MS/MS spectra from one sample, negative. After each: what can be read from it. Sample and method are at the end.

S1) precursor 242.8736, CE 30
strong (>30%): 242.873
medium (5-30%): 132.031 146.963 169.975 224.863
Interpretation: Reads as inorganic or metal-containing ion. (p = 0.65). Retention 0.1 min.

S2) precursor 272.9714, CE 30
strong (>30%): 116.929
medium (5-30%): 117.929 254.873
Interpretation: Reads as inorganic or metal-containing ion. (p = 0.80) The spectrum may be mixed. Retention 0.1 min.

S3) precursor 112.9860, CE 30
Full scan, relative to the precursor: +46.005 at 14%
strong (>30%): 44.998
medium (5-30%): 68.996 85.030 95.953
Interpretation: Composition C2F3O2-; not identified further. Much of the strong signal is not assigned to this ion. Retention 0.1 min.

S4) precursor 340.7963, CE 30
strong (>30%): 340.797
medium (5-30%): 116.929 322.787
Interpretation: Reads as inorganic or metal-containing ion. This scan alone may not settle the call. (p = 0.78). Retention 0.1 min.

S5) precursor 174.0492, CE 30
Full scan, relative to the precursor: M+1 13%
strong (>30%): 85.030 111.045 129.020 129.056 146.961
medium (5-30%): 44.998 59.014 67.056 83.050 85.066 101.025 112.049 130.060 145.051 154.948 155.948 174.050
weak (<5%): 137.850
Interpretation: C7H9O5-; most likely C7H10O5 as [M-H]-. No structure assigned. What was isolated is the M+1 isotope of that ion. (p = 0.92). Retention 0.1 min.

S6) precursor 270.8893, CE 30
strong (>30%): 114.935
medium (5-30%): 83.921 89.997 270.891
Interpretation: Reads as inorganic or metal-containing ion. This scan alone may not settle the call. (p = 0.78). Retention 0.1 min.

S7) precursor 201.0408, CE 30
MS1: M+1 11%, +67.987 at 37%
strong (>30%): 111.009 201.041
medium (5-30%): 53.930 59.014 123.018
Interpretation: C8H9O6-; most likely C8H10O6 as [M-H]-. No structure assigned. (p = 0.73). Retention 0.1 min.
Ranked candidates for C8H10O6 [M-H]-: [5-(2-hydroxyethyl)-2-oxo-1,3-dioxol-4-yl]methyl acetate, CC(=O)OCc1oc(=O)oc1CCO (0.36) | 2-(1,2-dihydroxypropyl)-1,3-dioxepine-4,7-dione, CC(O)C(O)C1OC(=O)C=CC(=O)O1 (0.15) | 2-[2-(2-ethoxy-2-oxoethyl)-3-oxooxiran-2-yl]acetic acid, CCOC(=O)CC1(CC(=O)O)OC1=O (0.09) | other (0.40)
Peak formulas, by exact mass: 59.014 C2H3O2- | 111.009 C5H3O3- (C3H6O3 lost) | 201.041 C8H9O6- precursor

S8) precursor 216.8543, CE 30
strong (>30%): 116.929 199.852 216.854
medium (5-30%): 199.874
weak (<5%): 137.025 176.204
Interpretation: Reads as inorganic or metal-containing ion. (p = 0.80). Retention 0.1 min.

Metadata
Instrument: Thermo Orbitrap Exploris 120
Material: sterilized milk culture
Group: thermophile
Strain: isolate GR1
Method: negative ion mode
Treatment: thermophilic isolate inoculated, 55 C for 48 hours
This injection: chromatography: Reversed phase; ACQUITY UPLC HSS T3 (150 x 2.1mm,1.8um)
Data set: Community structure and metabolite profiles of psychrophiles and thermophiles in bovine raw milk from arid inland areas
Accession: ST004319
